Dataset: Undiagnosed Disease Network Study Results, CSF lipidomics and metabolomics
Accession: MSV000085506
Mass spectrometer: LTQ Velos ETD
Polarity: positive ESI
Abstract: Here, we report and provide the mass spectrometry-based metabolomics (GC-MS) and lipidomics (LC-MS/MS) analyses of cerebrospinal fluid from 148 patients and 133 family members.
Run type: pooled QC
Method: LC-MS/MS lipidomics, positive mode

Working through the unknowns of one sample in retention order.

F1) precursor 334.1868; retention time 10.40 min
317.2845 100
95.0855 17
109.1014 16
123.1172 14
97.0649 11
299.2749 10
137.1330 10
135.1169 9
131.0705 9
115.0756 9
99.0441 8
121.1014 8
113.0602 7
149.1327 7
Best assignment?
Tentative composition C15H28NO7+. The call may need more than this one scan.

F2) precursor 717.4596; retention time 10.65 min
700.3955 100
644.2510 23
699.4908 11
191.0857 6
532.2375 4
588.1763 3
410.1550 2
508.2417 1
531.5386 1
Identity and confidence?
Tentative composition C42H61N4O6+. This scan alone may not settle the call. Some main peaks are unassigned, so the spectrum may be mixed.

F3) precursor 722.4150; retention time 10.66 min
722.4163 100 precursor
532.2796 45 C29H39N3NaO5+
213.1257 16 C13H18NaO+
191.1436 2
Identity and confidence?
Tentatively Antioxidant TH-1790, Cc1cc(C(C)(C)C)c(O)c(C)c1Cn1c(=O)n(Cc2c(C)cc(C(C)(C)C)c(O)c2C)c(=O)n(Cc2c(C)cc(C(C)(C)C)c(O)c2C)c1=O (C42H57N3O6, [M+Na]+). Likely class: Benzene and substituted derivatives.
Possible structures for C42H57N3O6 [M+Na]+ (probability): 57% Antioxidant TH-1790, Cc1cc(C(C)(C)C)c(O)c(C)c1Cn1c(=O)n(Cc2c(C)cc(C(C)(C)C)c(O)c2C)c(=O)n(Cc2c(C)cc(C(C)(C)C)c(O)c2C)c1=O; 4% CCc1cc(Cn2c(=O)n(Cc3cc(CC)c(O)c(C(C)(C)C)c3)c(=O)n(Cc3cc(CC)c(O)c(C(C)(C)C)c3)c2=O)cc(C(C)(C)C)c1O; 4% CC(C)c1cc(Cn2c(=O)n(Cc3cc(C(C)C)c(O)c(C(C)C)c3)c(=O)n(Cc3cc(C(C)C)c(O)c(C(C)C)c3)c2=O)cc(C(C)C)c1O; 35% none of these

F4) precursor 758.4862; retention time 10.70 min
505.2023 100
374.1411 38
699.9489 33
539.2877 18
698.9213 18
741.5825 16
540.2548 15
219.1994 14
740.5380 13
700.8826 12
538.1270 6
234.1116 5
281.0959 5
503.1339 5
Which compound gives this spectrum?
Tentative composition C44H64N5O6+. Another ion of the same compound would help confirm this.

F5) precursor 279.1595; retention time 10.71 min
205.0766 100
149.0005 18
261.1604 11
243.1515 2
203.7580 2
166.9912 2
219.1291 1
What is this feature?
The ion is C16H23O4+. This scan alone may not settle the call. Some main peaks are unassigned, so the spectrum may be mixed.

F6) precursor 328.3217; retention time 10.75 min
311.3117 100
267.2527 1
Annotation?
The ion is C20H42NO2+. Some main peaks are unassigned, so the spectrum may be mixed.

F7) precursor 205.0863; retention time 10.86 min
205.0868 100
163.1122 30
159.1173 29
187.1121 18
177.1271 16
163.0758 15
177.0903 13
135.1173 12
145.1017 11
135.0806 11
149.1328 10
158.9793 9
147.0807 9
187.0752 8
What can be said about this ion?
Tentative composition C12H13O3+. This scan alone may not settle the call.

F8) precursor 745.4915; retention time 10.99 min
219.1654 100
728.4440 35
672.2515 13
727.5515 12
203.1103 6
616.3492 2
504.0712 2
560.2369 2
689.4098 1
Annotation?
Tentative composition C44H65N4O6+. Another ion of the same compound would help confirm this. Some main peaks are unassigned, so the spectrum may be mixed.

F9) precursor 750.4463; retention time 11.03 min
532.2705 100 C32H38NO6+
314.0751 38 C13H13N3NaO5+
533.2572 16
370.1734 13 C29H22+•
588.3662 8 C35H51NNaO5+
315.0670 3
479.2841 2
589.3847 2
185.0823 2
694.3405 2
Annotation?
Ion C44H61N3NaO6+, likely [M+Na]+ of C44H61N3O6; structure open. This scan alone may not settle the call.
Possible structures for C44H61N3O6 [M+Na]+ (probability): 17% CC(C)(C)c1cc(Cn2c(=O)n(Cc3cc(C(C)(C)C)c(O)c(C(C)(C)C)c3)c(=O)n(Cc3cc(C(C)(C)C)c(O)c(C(C)(C)C)c3)c2=O)ccc1O; 83% none of these

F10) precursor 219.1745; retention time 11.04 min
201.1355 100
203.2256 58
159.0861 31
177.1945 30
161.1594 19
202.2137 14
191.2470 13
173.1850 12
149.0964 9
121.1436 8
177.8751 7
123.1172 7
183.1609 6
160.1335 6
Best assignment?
By mass alone: 149.0964 C10H13O+, 123.1172 C9H15+.

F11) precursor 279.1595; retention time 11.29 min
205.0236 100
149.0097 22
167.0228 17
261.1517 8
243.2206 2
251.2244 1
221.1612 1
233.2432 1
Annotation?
The ion is C16H23O4+. This scan alone may not settle the call. Some main peaks are unassigned, so the spectrum may be mixed.

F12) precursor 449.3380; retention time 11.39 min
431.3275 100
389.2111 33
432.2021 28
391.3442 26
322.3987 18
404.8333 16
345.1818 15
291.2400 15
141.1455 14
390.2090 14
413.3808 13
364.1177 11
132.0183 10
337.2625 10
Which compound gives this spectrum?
Tentative composition C26H45N2O4+.

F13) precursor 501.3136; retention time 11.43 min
389.1889 100 C22H30O4P+
445.2516 36 C26H38O4P+
333.1261 9 C18H22O4P+
501.3197 8 precursor
What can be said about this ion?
Ion C30H46O4P+, likely [M+H]+ of C30H45O4P; structure open.
Possible structures for C30H45O4P [M+H]+ (probability): 22% CC1c2cc(C(C)(C)C)cc(C(C)(C)C)c2OP(=O)(O)Oc2c1cc(C(C)(C)C)cc2C(C)(C)C; 6% Cc1c(C(C)(C)C)cc(C(C)(C)C)c2c1-c1c(C)c(C(C)(C)C)cc(C(C)(C)C)c1OP(=O)(O)O2; 4% CC(C)(C)c1cc2c(c(C(C)(C)C)c1)OP(=O)(O)Oc1c(cc(C(C)(C)C)cc1C(C)(C)C)CC2; 68% none of these

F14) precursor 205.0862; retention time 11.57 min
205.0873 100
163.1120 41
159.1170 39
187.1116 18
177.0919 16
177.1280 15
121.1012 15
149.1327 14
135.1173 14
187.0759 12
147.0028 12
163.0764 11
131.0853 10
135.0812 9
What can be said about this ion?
Tentative composition C12H13O3+. This scan alone may not settle the call.

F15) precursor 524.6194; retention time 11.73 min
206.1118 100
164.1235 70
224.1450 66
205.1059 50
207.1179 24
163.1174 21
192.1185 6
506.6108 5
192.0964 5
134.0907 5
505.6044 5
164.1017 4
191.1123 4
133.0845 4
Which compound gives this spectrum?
Likely inorganic or metal-containing ion. This scan alone may not settle the call.

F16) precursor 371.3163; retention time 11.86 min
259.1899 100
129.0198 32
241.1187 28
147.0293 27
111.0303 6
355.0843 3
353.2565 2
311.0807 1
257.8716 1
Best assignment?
The ion is C22H43O4+. This scan alone may not settle the call.

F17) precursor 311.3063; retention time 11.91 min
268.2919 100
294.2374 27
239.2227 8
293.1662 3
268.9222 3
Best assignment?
The ion is C19H39N2O+. This scan alone may not settle the call. Some main peaks are unassigned, so the spectrum may be mixed.

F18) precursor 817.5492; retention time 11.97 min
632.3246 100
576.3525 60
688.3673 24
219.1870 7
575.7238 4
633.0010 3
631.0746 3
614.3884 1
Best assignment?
Tentative composition C48H73N4O7+. This scan alone may not settle the call.

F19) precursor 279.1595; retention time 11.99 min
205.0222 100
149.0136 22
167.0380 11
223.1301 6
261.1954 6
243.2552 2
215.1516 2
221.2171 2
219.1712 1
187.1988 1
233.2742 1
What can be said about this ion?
The ion is C16H23O4+. This scan alone may not settle the call. Some main peaks are unassigned, so the spectrum may be mixed.

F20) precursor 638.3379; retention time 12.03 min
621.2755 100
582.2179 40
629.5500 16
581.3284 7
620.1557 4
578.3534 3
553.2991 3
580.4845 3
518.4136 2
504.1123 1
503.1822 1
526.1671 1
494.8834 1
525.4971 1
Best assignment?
The ion is C33H54NO7P2+. Another ion of the same compound would help confirm this. Some main peaks are unassigned, so the spectrum may be mixed.

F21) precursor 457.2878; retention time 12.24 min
401.2255 100 C24H34O3P+
345.1627 55 C20H26O3P+
457.2883 41 precursor
289.0999 4 C16H18O3P+
Which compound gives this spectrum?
Ion C28H42O3P+, likely [M+H]+ of C28H41O3P; structure open.
Possible structures for C28H41O3P [M+H]+ (probability): 27% CC(C)(C)c1cc(C(C)(C)C)c2op(O)oc3c(C(C)(C)C)cc(C(C)(C)C)cc3c2c1; 73% none of these

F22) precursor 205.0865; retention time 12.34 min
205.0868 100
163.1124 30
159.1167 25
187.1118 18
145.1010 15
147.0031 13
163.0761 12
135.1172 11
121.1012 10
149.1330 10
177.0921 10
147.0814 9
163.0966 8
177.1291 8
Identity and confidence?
Tentative composition C12H13O3+. This scan alone may not settle the call.

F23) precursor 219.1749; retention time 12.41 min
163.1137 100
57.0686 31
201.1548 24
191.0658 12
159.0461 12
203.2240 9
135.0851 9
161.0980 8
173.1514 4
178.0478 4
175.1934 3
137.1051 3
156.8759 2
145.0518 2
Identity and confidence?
Tentative composition C15H23O+. This scan alone may not settle the call.

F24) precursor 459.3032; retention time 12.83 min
347.1781 100 C20H28O3P+
291.1153 30 C16H20O3P+
403.2402 11 C24H36O3P+
235.0524 3
Which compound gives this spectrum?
Tentative composition C28H44O3P+. Likely class: Benzene and substituted derivatives.
Possible structures for C28H43O3P [M+H]+ (probability): 45% bis(2,4-ditert-butylphenyl) hydrogen phosphite, CC(C)(C)c1ccc(OP(O)Oc2ccc(C(C)(C)C)cc2C(C)(C)C)c(C(C)(C)C)c1; 55% none of these

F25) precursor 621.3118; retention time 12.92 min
621.3124 100 precursor
117.0102 16
565.2493 14 C29H43O7P2+
377.0928 12 C15H23O7P2+
509.1865 10 C25H35O7P2+
535.2388 7 C28H41O6P2+
363.1732 5 C20H28O4P+
479.1765 4 C24H33O6P2+
321.0300 4 C11H15O7P2+
591.3009 3 C32H49O6P2+
453.1240 2 C21H27O7P2+
307.1105 2 C16H20O4P+
433.1548 2 C19H31O7P2+
147.0211 2 C5H8O3P+
Identity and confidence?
Ion C33H51O7P2+, likely [M+H]+ of C33H50O7P2; structure open. This scan alone may not settle the call.
Possible structures for C33H50O7P2 [M+H]+ (probability): 29% CC(C)(C)c1ccc(OP2OCC3(CO2)COP(=O)(Oc2ccc(C(C)(C)C)cc2C(C)(C)C)OC3)c(C(C)(C)C)c1; 3% CC(C)(C)c1ccc(OP2(=O)OCC3(CO2)COP(=O)(c2ccc(C(C)(C)C)cc2C(C)(C)C)OC3)c(C(C)(C)C)c1 (in silico); 68% none of these

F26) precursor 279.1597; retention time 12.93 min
149.0239 100 C8H5O3+
279.1577 12 precursor
261.2300 2
97.0652 2
109.1019 2
117.8579 2
151.0768 2
171.1402 1
191.9701 1
118.9666 1
Which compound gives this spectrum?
[M+H]+ of C16H22O4; a weak lead is Dibutyl phthalate, CCCCOC(=O)c1ccccc1C(=O)OCCCC or something close to it. Likely class: Benzene and substituted derivatives.
Possible structures for C16H22O4 [M+H]+ (probability): 52% Dibutyl phthalate, CCCCOC(=O)c1ccccc1C(=O)OCCCC; 7% Diisobutyl phthalate, CC(C)COC(=O)c1ccccc1C(=O)OCC(C)C; 5% MEHP, CCCCC(CC)COC(=O)c1ccccc1C(=O)O; 36% none of these

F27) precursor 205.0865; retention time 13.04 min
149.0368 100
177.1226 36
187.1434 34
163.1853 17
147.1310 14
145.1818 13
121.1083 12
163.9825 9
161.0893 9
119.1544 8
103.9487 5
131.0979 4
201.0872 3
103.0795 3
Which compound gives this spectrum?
Tentative composition C12H13O3+. This scan alone may not settle the call. Some main peaks are unassigned, so the spectrum may be mixed.

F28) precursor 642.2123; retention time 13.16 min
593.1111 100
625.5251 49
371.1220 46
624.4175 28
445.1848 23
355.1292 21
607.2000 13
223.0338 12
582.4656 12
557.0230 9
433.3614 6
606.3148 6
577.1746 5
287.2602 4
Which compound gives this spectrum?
Likely siloxane background ion. This scan alone may not settle the call.

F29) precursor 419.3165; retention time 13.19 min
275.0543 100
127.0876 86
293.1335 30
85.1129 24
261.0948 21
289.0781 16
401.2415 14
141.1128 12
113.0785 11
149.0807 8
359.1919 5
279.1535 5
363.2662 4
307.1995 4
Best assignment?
Tentative composition C26H43O4+. This scan alone may not settle the call. Some main peaks are unassigned, so the spectrum may be mixed.
